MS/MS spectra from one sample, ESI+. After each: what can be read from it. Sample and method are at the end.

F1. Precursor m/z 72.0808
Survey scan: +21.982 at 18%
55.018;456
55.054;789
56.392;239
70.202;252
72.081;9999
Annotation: The ion is C4H10N+. Retention 16.5 min. Energy setting: 30.

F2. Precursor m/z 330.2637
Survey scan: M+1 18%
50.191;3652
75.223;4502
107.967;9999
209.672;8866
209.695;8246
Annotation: The ion is C18H36NO4+. This scan alone may not settle the call. Much of the strong signal is not assigned to this ion. Retention 16.5 min. Energy setting: 30.

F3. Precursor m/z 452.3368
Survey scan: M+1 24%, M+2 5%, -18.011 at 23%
60.045;859
107.085;430 C8H11+
161.133;508 C12H17+
175.149;495 C13H19+
215.180;625 C16H23+
321.258;428 C24H33+
339.266;1166
357.279;9999 C24H37O2+
411.200;824
429.212;609
Annotation: Tentative composition C26H46NO5+. Retention 16.6 min. Energy setting: 30.
Ranked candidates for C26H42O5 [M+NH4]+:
CC(=O)OC1CCC2(C)C(CCC3C2CC(O)C2(C)C(C(C)CCC(=O)O)CCC32)C1, p=25%
CC(=O)OC1CC2CC(O)CCC2(C)C2CCC3(C)C(C(C)CCC(=O)O)CCC3C12, p=13%
CC(=O)OC1CCC2(C)C(C1)CC(O)C1C2CCC2(C)C(C(C)CCC(=O)O)CCC12, p=13%
CC(=O)OC1CCC2(C)C3CCC4(C)C(C(C)CCC(=O)O)CCC4C3CCC2(O)C1, p=5%
CC(=O)OC1CC2C(CCC3CC(O)CCC32C)C2CCC(C(C)CCC(=O)O)C12C, p=5%
something else, p=39%

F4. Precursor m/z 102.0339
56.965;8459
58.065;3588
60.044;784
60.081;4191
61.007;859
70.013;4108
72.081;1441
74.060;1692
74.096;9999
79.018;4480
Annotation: No confident formula. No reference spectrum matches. The spectrum may be mixed. Retention 16.6 min. Energy setting: 30.

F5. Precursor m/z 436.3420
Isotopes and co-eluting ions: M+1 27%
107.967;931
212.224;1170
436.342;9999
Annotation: Tentative composition C26H46NO4+. This scan alone may not settle the call. Retention 16.6 min. Energy setting: 30.

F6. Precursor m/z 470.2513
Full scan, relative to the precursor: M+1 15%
57.070;1067 C4H9+
88.040;4902 C3H6NO2+
106.050;2046 C3H8NO3+
107.967;1322
155.010;1730 C3H8O5P+
167.980;1138
285.242;9999 C17H33O3+
298.237;1077 C17H32NO3+
365.209;2025 C17H34O6P+
409.173;5551
Annotation: A weak lead: LPS 14:0, C20H40NO9P, [M+H]+. Retention 16.6 min. Energy setting: 30.

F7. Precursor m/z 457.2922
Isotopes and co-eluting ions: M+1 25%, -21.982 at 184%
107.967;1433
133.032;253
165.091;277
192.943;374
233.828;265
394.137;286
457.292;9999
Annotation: Tentative composition C26H42NaO5+. Another ion of the same compound would help confirm this. Retention 16.7 min. Energy setting: 30.

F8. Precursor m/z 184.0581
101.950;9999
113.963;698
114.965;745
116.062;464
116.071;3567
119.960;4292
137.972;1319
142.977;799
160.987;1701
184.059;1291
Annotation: Likely inorganic or metal-containing ion. The spectrum may be mixed. Retention 16.7 min. Energy setting: 30.

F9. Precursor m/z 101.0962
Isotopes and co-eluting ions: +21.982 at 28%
55.055;9999 C4H7+
56.965;2016
57.070;2280 C4H9+
59.049;7577 C3H7O+
59.930;1108
79.018;1096
83.050;1304
83.086;9477 C6H11+
101.097;1776 precursor
Annotation: Likely formula C6H12O ([M+H]+, ion C6H13O+). Retention 16.7 min. Energy setting: 30.

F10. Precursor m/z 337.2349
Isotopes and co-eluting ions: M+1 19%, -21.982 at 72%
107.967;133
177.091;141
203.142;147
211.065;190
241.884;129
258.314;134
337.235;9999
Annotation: The ion is C18H34NaO4+. Another ion of the same compound would help confirm this. Retention 16.7 min. Energy setting: 30.

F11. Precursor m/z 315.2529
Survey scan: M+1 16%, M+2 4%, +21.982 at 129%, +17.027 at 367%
57.070;2124 C4H9+
67.054;1889 C5H7+
81.070;1512 C6H9+
85.102;1754 C6H13+
95.085;2063 C7H11+
109.101;2152 C8H13+
113.096;1949 C7H13O+
127.112;1560 C8H15O+
135.117;1459 C10H15+
279.232;9999 C18H31O2+
Annotation: A weak lead: FA 18:1;O2, C18H34O4, [M+H]+. Retention 16.7 min. Energy setting: 30.

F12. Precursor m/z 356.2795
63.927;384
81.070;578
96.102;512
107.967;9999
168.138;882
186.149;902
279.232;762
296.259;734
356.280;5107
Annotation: The ion is C20H38NO4+. Another ion of the same compound would help confirm this. Much of the strong signal is not assigned to this ion. The spectrum may be mixed. Retention 16.7 min. Energy setting: 30.

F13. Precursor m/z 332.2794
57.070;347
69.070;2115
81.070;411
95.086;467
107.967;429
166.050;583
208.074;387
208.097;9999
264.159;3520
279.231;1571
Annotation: The ion is C18H38NO4+. This scan alone may not settle the call. Much of the strong signal is not assigned to this ion. The spectrum may be mixed. Retention 16.7 min. Energy setting: 30.

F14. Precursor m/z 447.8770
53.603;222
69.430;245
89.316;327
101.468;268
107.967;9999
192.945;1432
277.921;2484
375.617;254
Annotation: Probably not a sample metabolite as such: salt cluster ion, N5O15Na6+. Retention 16.8 min. Energy setting: 30.

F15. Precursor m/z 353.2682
67.054;2167 C5H7+
81.070;3513 C6H9+
93.070;2009 C7H9+
95.086;3034 C7H11+
107.085;2292 C8H11+
149.133;1983 C11H17+
209.985;1860
243.210;3845 C18H27+
261.221;9999 C18H29O+
353.267;1986 precursor
Annotation: A weak lead: MG 18:3, C21H36O4, [M+H]+. Retention 16.8 min. Energy setting: 30.

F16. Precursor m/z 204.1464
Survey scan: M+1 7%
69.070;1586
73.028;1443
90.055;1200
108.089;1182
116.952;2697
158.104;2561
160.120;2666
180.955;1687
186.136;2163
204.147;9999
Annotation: The ion is C14H19O+. What was isolated is the M+1 isotope of that ion. Retention 16.8 min. Energy setting: 30.

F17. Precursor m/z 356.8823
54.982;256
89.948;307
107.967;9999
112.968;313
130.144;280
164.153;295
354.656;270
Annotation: Likely inorganic or metal-containing ion. Retention 16.8 min. Energy setting: 30.

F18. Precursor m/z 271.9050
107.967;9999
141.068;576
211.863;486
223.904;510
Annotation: Likely inorganic or metal-containing ion. Retention 16.8 min. Energy setting: 30.

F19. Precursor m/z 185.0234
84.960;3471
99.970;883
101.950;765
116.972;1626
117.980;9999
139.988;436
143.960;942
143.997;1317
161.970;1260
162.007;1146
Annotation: Likely inorganic or metal-containing ion. The spectrum may be mixed. Retention 16.8 min. Energy setting: 30.

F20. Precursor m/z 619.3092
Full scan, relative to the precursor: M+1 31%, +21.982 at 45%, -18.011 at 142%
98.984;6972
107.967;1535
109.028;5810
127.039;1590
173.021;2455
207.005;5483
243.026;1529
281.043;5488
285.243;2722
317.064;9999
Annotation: Low-mass fragments fit 127.039 C6H7O3+, 109.028 C6H5O2+. Tentative formulas, best first: C28H52KO12+ (score 0.13, explains 84%). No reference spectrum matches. Retention 16.8 min. Energy setting: 30.

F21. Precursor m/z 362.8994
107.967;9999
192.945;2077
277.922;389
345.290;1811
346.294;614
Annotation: Probably not a sample metabolite as such: salt cluster ion, N4O12Na5+. Retention 16.8 min. Energy setting: 30.

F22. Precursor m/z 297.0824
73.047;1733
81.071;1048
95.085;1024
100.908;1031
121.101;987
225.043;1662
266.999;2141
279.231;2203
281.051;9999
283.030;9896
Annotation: Low-mass fragments fit 95.085 C7H11+. No confident formula. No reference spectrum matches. Retention 16.9 min. Energy setting: 30.

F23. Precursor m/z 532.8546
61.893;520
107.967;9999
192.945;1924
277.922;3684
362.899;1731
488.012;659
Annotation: Likely inorganic or metal-containing ion. Retention 17.0 min. Energy setting: 30.

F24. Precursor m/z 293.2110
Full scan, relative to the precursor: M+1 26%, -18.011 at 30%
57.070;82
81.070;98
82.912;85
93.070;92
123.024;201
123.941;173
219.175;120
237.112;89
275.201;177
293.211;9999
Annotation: Tentative composition C18H29O3+. Retention 17.0 min. Energy setting: 30.

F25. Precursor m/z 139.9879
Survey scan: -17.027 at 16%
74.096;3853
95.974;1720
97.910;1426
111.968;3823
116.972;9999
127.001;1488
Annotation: Likely inorganic or metal-containing ion. Retention 17.0 min. Energy setting: 30.

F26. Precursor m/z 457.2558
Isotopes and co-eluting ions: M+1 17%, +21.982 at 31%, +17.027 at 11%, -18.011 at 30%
57.070;942 C4H9+
71.086;1174 C5H11+
81.071;413 C6H9+
85.102;332
95.086;465 C7H11+
103.913;368
107.967;1701
123.941;584
165.800;310
285.243;9999 C17H33O3+
Annotation: A weak lead: LPG 14:0, C20H41O9P, [M+H]+. Retention 17.1 min. Energy setting: 30.

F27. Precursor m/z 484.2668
57.070;820 C4H9+
88.040;3832 C3H6NO2+
106.050;2391 C3H8NO3+
107.966;1161
140.112;670
155.011;2400 C3H8O5P+
299.258;9999 C18H35O3+
312.256;852
379.226;3165 C18H36O6P+
423.190;1323
Annotation: A weak lead: LPS 15:0, C21H42NO9P, [M+H]+. The spectrum may be mixed. Retention 17.1 min. Energy setting: 30.

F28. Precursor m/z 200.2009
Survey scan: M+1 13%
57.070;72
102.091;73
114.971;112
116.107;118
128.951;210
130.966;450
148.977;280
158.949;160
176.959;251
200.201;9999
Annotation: Likely formula C12H25NO ([M+H]+, ion C12H26NO+). Retention 17.1 min. Energy setting: 30.

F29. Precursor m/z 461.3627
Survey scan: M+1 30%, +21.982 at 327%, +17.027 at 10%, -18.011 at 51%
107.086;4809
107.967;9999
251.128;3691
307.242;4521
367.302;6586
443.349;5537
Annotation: Tentative composition C29H49O4+. Retention 17.1 min. Energy setting: 30.

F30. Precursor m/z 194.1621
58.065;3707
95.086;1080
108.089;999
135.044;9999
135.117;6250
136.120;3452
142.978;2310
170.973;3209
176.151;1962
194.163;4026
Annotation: The ion is C13H21O+. What was isolated is the M+1 isotope of that ion. The spectrum may be mixed. Retention 17.2 min. Energy setting: 30.

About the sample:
Mass spectrometer: Thermo Q Exactive Orbitrap
Sample metadata: run type: pooled QC; material: Feces; chromatography: Reversed phase; Thermo Hypersil GOLD aQ (100 x 2.1mm,1.9um)
Data set: An anaerobic pathogen operates oxidative metabolism to colonize the inflamed intestine
